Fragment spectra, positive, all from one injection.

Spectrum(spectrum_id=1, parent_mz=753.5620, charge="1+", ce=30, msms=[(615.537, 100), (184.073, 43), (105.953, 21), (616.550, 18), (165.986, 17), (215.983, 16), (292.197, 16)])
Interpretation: Best ion formula, uncertain: C43H79NO7P+. The selected precursor is its M+1 isotope peak. RT = 858 s

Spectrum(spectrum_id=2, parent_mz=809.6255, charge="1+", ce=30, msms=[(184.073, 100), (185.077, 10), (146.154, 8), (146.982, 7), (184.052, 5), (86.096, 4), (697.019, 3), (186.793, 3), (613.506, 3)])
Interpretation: Best ion formula, uncertain: C47H87NO7P+. RT = 858 s

Spectrum(spectrum_id=3, parent_mz=656.5825, ce=30, msms=[(113.059, 100, "C6H9O2+"), (173.081, 39, "C8H13O4+"), (85.065, 19, "C5H9O+"), (83.049, 16, "C5H7O+"), (128.826, 14), (326.025, 13), (449.122, 13), (447.440, 12), (550.736, 11)])
Interpretation: C39H78NO6+; most likely C39H74O6 as [M+NH4]+. No structure assigned. Confidence 0.75. RT = 858 s

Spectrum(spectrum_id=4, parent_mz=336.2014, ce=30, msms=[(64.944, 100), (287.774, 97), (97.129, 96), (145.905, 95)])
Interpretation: Best ion formula, uncertain: C15H30NO7+. Another ion of the same compound would help confirm this. Some main peaks are unassigned, so the spectrum may be mixed. RT = 858 s

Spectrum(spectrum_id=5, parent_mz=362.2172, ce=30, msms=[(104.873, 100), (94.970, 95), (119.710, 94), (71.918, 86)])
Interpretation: Best ion formula, uncertain: C17H32NO7+. A better scan would help confirm this. Some main peaks are unassigned, so the spectrum may be mixed. RT = 858 s

Spectrum(spectrum_id=6, parent_mz=806.5674, ce=30, msms=[(184.073, 100, "C5H15NO4P+"), (665.554, 22), (381.333, 13), (107.869, 11), (262.829, 11), (154.057, 10), (261.175, 10), (258.807, 9)])
Interpretation: Best ion formula, uncertain: C46H81NO8P+. Confidence 0.55. RT = 859 s

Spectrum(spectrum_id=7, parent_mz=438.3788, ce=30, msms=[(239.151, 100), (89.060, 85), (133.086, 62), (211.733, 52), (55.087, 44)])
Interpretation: The ion is C23H52NO6+. RT = 859 s

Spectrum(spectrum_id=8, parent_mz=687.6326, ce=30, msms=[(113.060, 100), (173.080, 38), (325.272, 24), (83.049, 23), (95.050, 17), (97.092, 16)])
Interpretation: Fragments with one fitting formula: 173.080 C8H13O4+, 113.060 C6H9O2+, 83.049 C5H7O+. RT = 859 s

Spectrum(spectrum_id=9, parent_mz=469.4982, charge="1+", ce=30, msms=[(97.101, 100, "C7H13+"), (83.086, 79, "C6H11+"), (125.132, 48, "C9H17+"), (326.036, 47), (85.101, 41, "C6H13+"), (423.888, 41), (259.939, 33)])
Interpretation: C31H65O2+; most likely C31H64O2 as [M+H]+. No structure assigned. Class: Fatty Acyls. A better scan would help confirm this. Confidence 0.79. RT = 860 s.
Structure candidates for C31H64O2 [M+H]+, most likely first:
0.06 hentriacontane-1,16-diol, CCCCCCCCCCCCCCCC(O)CCCCCCCCCCCCCCCO
0.05 OCCCCCCCCCCCCCCCCCCCCCCCCCCCCCCCO (in silico)
0.89 something else

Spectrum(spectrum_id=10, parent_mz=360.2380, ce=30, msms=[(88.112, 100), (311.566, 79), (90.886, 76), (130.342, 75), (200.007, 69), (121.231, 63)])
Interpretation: Best ion formula, uncertain: C18H34NO6+. Another ion of the same compound would help confirm this. Some main peaks are unassigned, so the spectrum may be mixed. The spectrum may be mixed. RT = 860 s

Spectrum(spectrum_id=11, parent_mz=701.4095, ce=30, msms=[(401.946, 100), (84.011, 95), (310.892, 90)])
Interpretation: Best ion formula, uncertain: C42H63KO4P+. Another ion of the same compound would help confirm this. Some main peaks are unassigned, so the spectrum may be mixed. The spectrum may be mixed. RT = 860 s

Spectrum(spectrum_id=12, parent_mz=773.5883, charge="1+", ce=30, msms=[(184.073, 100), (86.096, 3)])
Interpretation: Lipid PE 38:2 (C43H82NO8P, [M+H]+); chains and positions are not fixed. The selected precursor is its M+1 isotope peak. Confidence 0.91. RT = 860 s

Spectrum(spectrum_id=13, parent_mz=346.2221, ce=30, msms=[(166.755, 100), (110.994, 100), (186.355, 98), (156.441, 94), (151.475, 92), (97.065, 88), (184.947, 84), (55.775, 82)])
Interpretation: Best ion formula, uncertain: C17H32NO6+. A better scan would help confirm this. Some main peaks are unassigned, so the spectrum may be mixed. RT = 860 s

Spectrum(spectrum_id=14, parent_mz=632.5251, ce=30, msms=[(313.274, 100, "C19H37O3+"), (201.164, 22, "C15H21+"), (359.259, 18), (67.054, 13, "C5H7+"), (145.102, 13), (131.086, 12, "C10H11+"), (503.760, 12), (267.213, 12), (254.122, 11), (168.896, 11), (93.070, 10, "C7H9+")])
Interpretation: C39H70NO5+; most likely C39H66O5 as [M+NH4]+. No structure assigned. Confidence 0.96. RT = 860 s

Spectrum(spectrum_id=15, parent_mz=775.6317, charge="1+", ce=30, msms=[(184.073, 100, "C5H15NO4P+"), (185.076, 6), (86.096, 3)])
Interpretation: Probably SM 38:1;O3, C43H88N2O7P, as [M]+. Confidence 0.85. RT = 861 s

Spectrum(spectrum_id=16, parent_mz=684.6135, ce=30, msms=[(113.059, 100, "C6H9O2+"), (173.081, 25, "C8H13O4+"), (680.567, 16), (183.778, 15)])
Interpretation: Best ion formula, uncertain: C41H82NO6+. RT = 861 s

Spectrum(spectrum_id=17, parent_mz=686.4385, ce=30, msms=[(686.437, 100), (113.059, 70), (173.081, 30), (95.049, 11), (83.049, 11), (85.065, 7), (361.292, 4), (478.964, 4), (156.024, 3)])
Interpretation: Fragments with one fitting formula: 173.081 C8H13O4+, 113.059 C6H9O2+, 95.049 C6H7O+, 85.065 C5H9O+, 83.049 C5H7O+. The spectrum may be mixed. RT = 861 s

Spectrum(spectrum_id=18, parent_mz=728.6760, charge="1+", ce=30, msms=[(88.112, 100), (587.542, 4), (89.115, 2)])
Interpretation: Fragments with one fitting formula: 88.112 C5H14N+. Candidate ion formulas, none certain: C44H90NO6+ (57% of fragment height). RT = 861 s

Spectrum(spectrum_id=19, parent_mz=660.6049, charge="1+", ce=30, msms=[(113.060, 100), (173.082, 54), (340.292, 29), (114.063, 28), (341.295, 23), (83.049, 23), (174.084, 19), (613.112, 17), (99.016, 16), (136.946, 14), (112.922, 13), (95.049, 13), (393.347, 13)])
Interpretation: Fragments with one fitting formula: 173.082 C9H9N4+, 113.060 C6H9O2+, 95.049 C6H7O+, 83.049 C5H7O+. RT = 861 s

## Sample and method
Sample origin: Caenorhabditis elegans
Acquired on: Thermo Orbitrap ID-X Tribrid
Sample metadata: method: positive mode lipidomics, C18; material: whole worms (day 1 adults); time: day 1 adult; genotype: osm-8(dr170) ptr-23(dr180) double mutant; medium: NGM plates with OP50, 51 mM NaCl; chromatography: Reversed phase; Thermo Accucore Vanquish C18+ UHPLC (100 x 2.1mm, 1.5um)
Data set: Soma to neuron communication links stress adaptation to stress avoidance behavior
